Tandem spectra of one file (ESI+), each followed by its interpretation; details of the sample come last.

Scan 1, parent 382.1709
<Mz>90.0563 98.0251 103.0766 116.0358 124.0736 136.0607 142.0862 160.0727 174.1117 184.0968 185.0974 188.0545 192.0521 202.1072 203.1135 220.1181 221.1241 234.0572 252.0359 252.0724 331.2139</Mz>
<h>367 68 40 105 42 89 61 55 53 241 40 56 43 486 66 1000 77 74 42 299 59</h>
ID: [M+H]+ of C15H27NO10; a weak lead is CC(C)(COC1OC(CO)C(O)C(O)C1O)C(O)C(=O)NCCC(=O)O or something close to it. Estimated probability 0.55. RT 0.7 min.
Fragment ions: 252.0724 C8H14NO8+ | 252.0359 C7H10NO9+ | 220.1181 C9H18NO5+ | 202.1072 C9H16NO4+ | 184.0968 C9H14NO3+ | 142.0862 C7H12NO2+ | 136.0607 C4H10NO4+ | 90.0563 C3H8NO2+
Chance of each structure for C15H27NO10 [M+H]+: 24% CC(C)(COC1OC(CO)C(O)C(O)C1O)C(O)C(=O)NCCC(=O)O | 76% something else

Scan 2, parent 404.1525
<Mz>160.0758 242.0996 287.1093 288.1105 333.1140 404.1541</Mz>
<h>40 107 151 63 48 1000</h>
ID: Composition C15H27NNaO10+; not identified further. Another ion of the same compound would help confirm this. RT 0.8 min.

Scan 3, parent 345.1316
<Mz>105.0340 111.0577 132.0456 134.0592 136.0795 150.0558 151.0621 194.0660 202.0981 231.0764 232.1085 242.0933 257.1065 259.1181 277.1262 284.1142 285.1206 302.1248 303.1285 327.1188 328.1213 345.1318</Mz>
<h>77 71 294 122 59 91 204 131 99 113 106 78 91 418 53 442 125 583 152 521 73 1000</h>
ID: Low-mass fragments fit 151.0621 C6H7N4O+. Ranked ion formulas (unconfirmed): C14H21N2O8+, score 0.11. RT 1.0 min.

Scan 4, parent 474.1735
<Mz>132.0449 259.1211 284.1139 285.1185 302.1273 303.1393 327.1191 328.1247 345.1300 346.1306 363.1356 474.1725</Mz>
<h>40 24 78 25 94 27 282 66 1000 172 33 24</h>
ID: [M+H]+ of C20H23N7O7, probably Folinic acid, Nc1nc(=O)c2c([nH]1)NCC(CNc1ccc(C(=O)NC(CCC(=O)O)C(=O)O)cc1)N2C=O. Estimated probability 0.74. RT 1.1 min.
Fragment ions: 474.1725 precursor | 345.1300 C12H19N5O7+• | 327.1191 C14H19N2O7+
Chance of each structure for C20H23N7O7 [M+H]+: 74% Folinic acid, Nc1nc(=O)c2c([nH]1)NCC(CNc1ccc(C(=O)NC(CCC(=O)O)C(=O)O)cc1)N2C=O | 5% CN1C(=O)c2nc(N)nc(=O)n2CC1CNc1ccc(C(=O)NC(CCC(=O)O)C(=O)O)cc1 | 3% 10-Formyltetrahydrofolate, Nc1nc2c(c(=O)[nH]1)NC(CN(C=O)c1ccc(C(=O)NC(CCC(=O)O)C(=O)O)cc1)CN2 | 18% something else

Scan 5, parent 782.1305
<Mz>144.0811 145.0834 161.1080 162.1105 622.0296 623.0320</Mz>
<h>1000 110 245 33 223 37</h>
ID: Low-mass fragments fit 161.1080 C10H13N2+, 144.0811 C10H10N+. RT 1.3 min.

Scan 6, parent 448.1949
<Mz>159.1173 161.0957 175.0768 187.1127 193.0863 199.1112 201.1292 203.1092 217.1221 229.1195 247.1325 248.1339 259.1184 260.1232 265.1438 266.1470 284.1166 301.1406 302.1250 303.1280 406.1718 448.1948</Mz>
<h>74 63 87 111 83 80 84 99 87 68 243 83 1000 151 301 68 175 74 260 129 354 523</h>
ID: [M+H]+ of C19H25N7O6; best candidate, uncertain: NC1=NC2NCC(CNc3ccc(C(=O)NC(CCC(=O)O)C(=O)O)cc3)NC2C(=O)N1. Class: Carboxylic acids and derivatives. Estimated probability 0.52. RT 2.0 min.
Fragment ions: 448.1948 precursor | 406.1718 C18H24N5O6+ loss of CH2N2 | 302.1250 C14H16N5O3+ | 259.1184 C12H19O6+ | 247.1325 C13H17N3O2+• | 193.0863 C11H13O3+ | 187.1127 C13H15O+ | 175.0768 C11H11O2+ | 159.1173 C12H15+
Chance of each structure for C19H25N7O6 [M+H]+: 52% NC1=NC2NCC(CNc3ccc(C(=O)NC(CCC(=O)O)C(=O)O)cc3)NC2C(=O)N1 | 48% something else

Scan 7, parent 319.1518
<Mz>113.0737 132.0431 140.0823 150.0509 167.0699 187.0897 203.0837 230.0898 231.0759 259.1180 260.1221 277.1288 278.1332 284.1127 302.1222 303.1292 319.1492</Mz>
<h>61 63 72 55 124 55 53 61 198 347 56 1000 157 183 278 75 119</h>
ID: Low-mass fragments fit 140.0823 C6H10N3O+. Ranked ion formulas (unconfirmed): C13H23N2O7+, score 0.42. RT 2.1 min.

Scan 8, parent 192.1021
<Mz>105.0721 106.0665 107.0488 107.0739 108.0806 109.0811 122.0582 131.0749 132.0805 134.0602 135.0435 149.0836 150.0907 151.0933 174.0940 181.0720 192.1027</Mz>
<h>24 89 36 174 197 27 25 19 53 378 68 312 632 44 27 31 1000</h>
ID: Composition C11H14NO2+; not identified further. Class: Pyridines and derivatives. This scan alone may not settle the call. Estimated probability 0.98. RT 2.8 min.
Fragment ions: 192.1027 precursor | 149.0836 C9H11NO+• | 134.0602 C8H8NO+ loss of C3H6O | 132.0805 C9H10N+ loss of C2H4O2 | 108.0806 C7H10N+ loss of C4H4O2 | 107.0739 C7H9N+• | 107.0488 C7H7O+ loss of C4H7NO

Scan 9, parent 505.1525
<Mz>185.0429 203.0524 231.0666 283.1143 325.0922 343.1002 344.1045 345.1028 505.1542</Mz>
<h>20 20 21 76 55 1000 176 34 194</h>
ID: Mass differences fit C6H10O5 to 343.1002. Ranked ion formulas (unconfirmed): C23H30NaO9S+, score 0.12. RT 2.8 min.

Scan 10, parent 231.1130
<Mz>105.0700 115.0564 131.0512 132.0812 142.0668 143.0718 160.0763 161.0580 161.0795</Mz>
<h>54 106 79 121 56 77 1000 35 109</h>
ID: C13H15N2O2+; most likely C13H14N2O2 as [M+H]+. No structure assigned. Estimated probability 0.84. RT 2.9 min.
Fragment ions: 160.0763 C10H10NO+ loss of C3H5NO | 132.0812 C9H10N+ loss of C4H5NO2 | 105.0700 C8H9+

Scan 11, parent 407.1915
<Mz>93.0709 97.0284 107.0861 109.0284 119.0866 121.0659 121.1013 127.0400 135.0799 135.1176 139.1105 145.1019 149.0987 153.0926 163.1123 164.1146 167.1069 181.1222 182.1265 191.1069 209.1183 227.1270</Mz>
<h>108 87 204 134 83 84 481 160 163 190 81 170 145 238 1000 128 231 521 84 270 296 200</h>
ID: C18H31O10+; most likely C18H30O10 as [M+H]+. No structure assigned. Estimated probability 0.83. RT 3.3 min.
Fragment ions: 209.1183 C12H17O3+ | 191.1069 C12H15O2+ | 181.1222 C11H17O2+ | 167.1069 C10H15O2+ | 163.1123 C11H15O+ | 153.0926 C9H13O2+ | 145.1019 C11H13+ | 135.1176 C10H15+ | 127.0400 C6H7O3+ | 121.1013 C9H13+ | 121.0659 C8H9O+ | 119.0866 C9H11+ | 109.0284 C6H5O2+ | 107.0861 C8H11+ | 97.0284 C5H5O2+ | 93.0709 C7H9+

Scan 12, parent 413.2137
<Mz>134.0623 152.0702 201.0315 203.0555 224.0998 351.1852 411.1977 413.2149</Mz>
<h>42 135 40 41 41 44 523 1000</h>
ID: Best ion formula, uncertain: C17H35NO8P+. The selected precursor is its M+1 isotope peak. RT 3.6 min.

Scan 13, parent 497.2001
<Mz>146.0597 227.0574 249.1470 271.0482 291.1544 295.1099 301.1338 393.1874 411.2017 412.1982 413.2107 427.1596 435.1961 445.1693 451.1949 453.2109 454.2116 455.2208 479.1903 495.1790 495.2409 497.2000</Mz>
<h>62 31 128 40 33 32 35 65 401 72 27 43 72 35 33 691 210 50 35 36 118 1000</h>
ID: C22H34NaO11+; most likely C22H34O11 as [M+Na]+. No structure assigned. This scan alone may not settle the call. Estimated probability 0.91. RT 3.7 min.
Fragment ions: 497.2000 precursor | 479.1903 C22H32NaO10+ loss of H2O | 453.2109 C21H34NaO9+ loss of CO2 | 451.1949 C21H32NaO9+ loss of CH2O2 | 445.1693 C18H30NaO11+ loss of C4H4 | 249.1470 C13H22NaO3+

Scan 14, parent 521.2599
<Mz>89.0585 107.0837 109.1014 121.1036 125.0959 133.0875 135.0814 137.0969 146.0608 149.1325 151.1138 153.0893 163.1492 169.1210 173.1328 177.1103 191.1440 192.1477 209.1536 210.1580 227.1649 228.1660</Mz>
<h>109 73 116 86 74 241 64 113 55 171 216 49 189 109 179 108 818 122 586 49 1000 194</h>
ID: C24H41O12+; most likely C24H40O12 as [M+H]+. No structure assigned. Estimated probability 0.76. RT 3.7 min.
Fragment ions: 227.1649 C13H23O3+ | 209.1536 C13H21O2+ | 191.1440 C13H19O+ | 173.1328 C13H17+ | 163.1492 C12H19+ | 149.1325 C11H17+ | 137.0969 C9H13O+ | 135.0814 C9H11O+ | 125.0959 C8H13O+ | 109.1014 C8H13+
Chance of each structure for C24H40O12 [M+H]+: 16% CC1=CC(=O)CC(C)(C)C1(O)CCC(C)OC1OC(COC2OC(CO)C(O)C2O)C(O)C(O)C1O | 7% CC(C=CC1(O)C(C)CC(=O)CC1(C)C)OC1OC(CO)C(O)C(O)C1OC1OCC(O)(CO)C1O | 6% 7,8-Dihydrovomifoliol 9-[apiosyl-(1->6)-glucoside], CC1=CC(=O)CC(C)(C)C1(O)CCC(C)OC1OC(COC2OCC(O)(CO)C2O)C(O)C(O)C1O | 5% CC(C=CC12OC1(C)CC(O)CC2(C)C)OC1OC(CO)C(O)C(O)C1OC1OCC(O)(CO)C1O | 66% something else

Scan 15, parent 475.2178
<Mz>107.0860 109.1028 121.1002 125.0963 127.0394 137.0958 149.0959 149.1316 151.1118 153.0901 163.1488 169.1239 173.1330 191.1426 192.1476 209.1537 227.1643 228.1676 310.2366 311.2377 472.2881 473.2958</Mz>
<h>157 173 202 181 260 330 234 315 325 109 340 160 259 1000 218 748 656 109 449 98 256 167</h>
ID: C22H35O11+; most likely C22H34O11 as [M+H]+. No structure assigned. Estimated probability 0.92. RT 3.7 min.
Fragment ions: 227.1643 C13H23O3+ | 209.1537 C13H21O2+ | 173.1330 C13H17+ | 169.1239 C10H17O2+ | 163.1488 C12H19+ | 151.1118 C10H15O+ | 149.0959 C10H13O+ | 137.0958 C9H13O+ | 127.0394 C6H7O3+ | 125.0963 C8H13O+ | 107.0860 C8H11+

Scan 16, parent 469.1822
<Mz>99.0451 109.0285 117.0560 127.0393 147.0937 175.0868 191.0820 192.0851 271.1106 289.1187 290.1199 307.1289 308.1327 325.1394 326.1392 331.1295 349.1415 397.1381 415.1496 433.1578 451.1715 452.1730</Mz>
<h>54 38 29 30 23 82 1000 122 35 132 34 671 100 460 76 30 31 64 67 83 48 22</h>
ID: Best ion formula, uncertain: C21H29N2O10+. Estimated probability 0.85. RT 3.8 min.
Fragment ions: 451.1715 C21H27N2O9+ loss of H2O | 326.1392 C19H20NO4+ | 325.1394 C15H21N2O6+ | 307.1289 C15H19N2O5+ | 289.1187 C15H17N2O4+ | 191.0820 C10H11N2O2+ | 175.0868 C10H11N2O+ | 99.0451 C5H7O2+

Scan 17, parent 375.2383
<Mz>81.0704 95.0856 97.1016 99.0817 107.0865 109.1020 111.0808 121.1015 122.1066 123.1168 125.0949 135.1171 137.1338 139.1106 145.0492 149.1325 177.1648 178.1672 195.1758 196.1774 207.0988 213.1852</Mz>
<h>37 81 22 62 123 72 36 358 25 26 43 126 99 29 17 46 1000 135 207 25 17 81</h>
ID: [M+H]+ of C19H34O7; a weak lead is Tsangane L 3-glucoside, CC1=C(CCC(C)O)C(C)(C)CC(OC2OC(CO)C(O)C(O)C2O)C1 or something close to it. Class: Prenol lipids. Estimated probability 0.65. RT 4.0 min.
Fragment ions: 213.1852 C13H25O2+ | 195.1758 C13H23O+ | 177.1648 C13H21+ | 149.1325 C11H17+ | 137.1338 C10H17+ | 135.1171 C10H15+ | 121.1015 C9H13+ | 109.1020 C8H13+ | 107.0865 C8H11+ | 99.0817 C6H11O+ | 95.0856 C7H11+
Chance of each structure for C19H34O7 [M+H]+: 34% Tsangane L 3-glucoside, CC1=C(CCC(C)O)C(C)(C)CC(OC2OC(CO)C(O)C(O)C2O)C1 | 12% CC1=C(CCC(C)OC2OC(CO)C(O)C(O)C2O)C(C)(C)CC(O)C1 | 54% something else

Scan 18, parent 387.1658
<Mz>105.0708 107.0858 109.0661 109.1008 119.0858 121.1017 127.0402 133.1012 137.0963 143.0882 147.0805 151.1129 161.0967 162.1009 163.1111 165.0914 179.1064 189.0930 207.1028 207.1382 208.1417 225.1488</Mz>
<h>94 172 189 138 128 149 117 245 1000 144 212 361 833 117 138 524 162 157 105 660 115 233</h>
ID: C18H27O9+; most likely C18H26O9 as [M+H]+. No structure assigned. Estimated probability 0.74. RT 4.0 min.
Fragment ions: 225.1488 C13H21O3+ | 207.1382 C13H19O2+ | 207.1028 C12H15O3+ | 179.1064 C11H15O2+ | 165.0914 C10H13O2+ | 161.0967 C11H13O+ | 151.1129 C10H15O+ | 147.0805 C10H11O+ | 137.0963 C9H13O+ | 133.1012 C10H13+ | 127.0402 C6H7O3+ | 121.1017 C9H13+ | 119.0858 C9H11+ | 109.1008 C8H13+ | 109.0661 C7H9O+ | 107.0858 C8H11+ | 105.0708 C8H9+

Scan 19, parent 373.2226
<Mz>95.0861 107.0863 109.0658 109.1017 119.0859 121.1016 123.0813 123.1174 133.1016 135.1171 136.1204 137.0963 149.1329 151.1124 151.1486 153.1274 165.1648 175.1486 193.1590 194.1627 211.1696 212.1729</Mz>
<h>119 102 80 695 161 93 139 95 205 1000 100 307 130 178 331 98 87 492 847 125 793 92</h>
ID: C19H33O7+; most likely C19H32O7 as [M+H]+. No structure assigned. Class: Fatty Acyls. Estimated probability 0.98. RT 4.1 min.
Fragment ions: 211.1696 C13H23O2+ | 193.1590 C13H21O+ | 175.1486 C13H19+ | 165.1648 C12H21+ | 153.1274 C10H17O+ | 151.1486 C11H19+ | 151.1124 C10H15O+ | 149.1329 C11H17+ | 137.0963 C9H13O+ | 135.1171 C10H15+ | 133.1016 C10H13+ | 123.1174 C9H15+ | 123.0813 C8H11O+ | 121.1016 C9H13+ | 119.0859 C9H11+ | 109.1017 C8H13+ | 109.0658 C7H9O+ | 107.0863 C8H11+ | 95.0861 C7H11+
Chance of each structure for C19H32O7 [M+H]+: 12% CC1=CC(=O)CC(C)(C)C1CCC(C)OC1OC(CO)C(O)C(O)C1O | 88% something else

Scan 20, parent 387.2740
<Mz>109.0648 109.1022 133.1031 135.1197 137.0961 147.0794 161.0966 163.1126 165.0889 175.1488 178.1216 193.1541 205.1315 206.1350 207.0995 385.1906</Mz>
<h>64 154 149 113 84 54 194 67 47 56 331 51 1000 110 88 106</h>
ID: Best ion formula, uncertain: C20H36N4NaO2+. Estimated probability 0.78. RT 4.2 min.
Fragment ions: 205.1315 C10H18N2NaO+ | 178.1216 C9H17NNaO+ | 175.1488 C13H19+ | 165.0889 C8H14NaO2+ | 163.1126 C11H15O+ | 161.0966 C11H13O+ | 137.0961 C9H13O+ | 109.1022 C8H13+ | 109.0648 C7H9O+

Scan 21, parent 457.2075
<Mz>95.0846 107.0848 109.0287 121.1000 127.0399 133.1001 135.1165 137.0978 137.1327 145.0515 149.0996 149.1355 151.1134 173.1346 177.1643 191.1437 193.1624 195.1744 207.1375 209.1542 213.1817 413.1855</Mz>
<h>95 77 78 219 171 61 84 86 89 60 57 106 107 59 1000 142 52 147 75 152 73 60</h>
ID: C22H33O10+; most likely C22H32O10 as [M+H]+. No structure assigned. This scan alone may not settle the call. Estimated probability 0.80. RT 4.3 min.
Fragment ions: 209.1542 C13H21O2+ | 195.1744 C13H23O+ | 191.1437 C13H19O+ | 177.1643 C13H21+ | 137.1327 C10H17+ | 135.1165 C10H15+ | 127.0399 C6H7O3+ | 109.0287 C6H5O2+
Chance of each structure for C22H32O10 [M+H]+: 14% CC1=CC(=O)CC(C)(C)C1C=CC(C)OC1OC(COC(=O)CC(=O)O)C(O)C(O)C1O (in silico) | 86% something else

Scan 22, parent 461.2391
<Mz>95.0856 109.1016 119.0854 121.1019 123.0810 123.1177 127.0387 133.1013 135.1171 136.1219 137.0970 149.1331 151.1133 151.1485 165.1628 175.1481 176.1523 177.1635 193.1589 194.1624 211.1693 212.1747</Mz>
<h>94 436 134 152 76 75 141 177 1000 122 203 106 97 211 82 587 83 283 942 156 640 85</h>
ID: Best ion formula, uncertain: C22H37O10+. Estimated probability 0.56. RT 4.3 min.
Fragment ions: 211.1693 C13H23O2+ | 193.1589 C13H21O+ | 177.1635 C13H21+ | 175.1481 C13H19+ | 151.1485 C11H19+ | 151.1133 C10H15O+ | 149.1331 C11H17+ | 137.0970 C9H13O+ | 135.1171 C10H15+ | 133.1013 C10H13+ | 127.0387 C6H7O3+ | 123.1177 C9H15+ | 123.0810 C8H11O+ | 121.1019 C9H13+ | 119.0854 C9H11+ | 109.1016 C8H13+ | 95.0856 C7H11+

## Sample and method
Source given for the study: food metagenome
MS platform: maXis
This injection: food category: food_source_plant; method: C18 reverse phase UHPLC, ESI positive, Bruker maXis impact HD; extract: ethanol-water (19:1); setting: solid material, frozen; material: Walnuts
Project: GFOP - Food - Beverage - Data set 1
MassIVE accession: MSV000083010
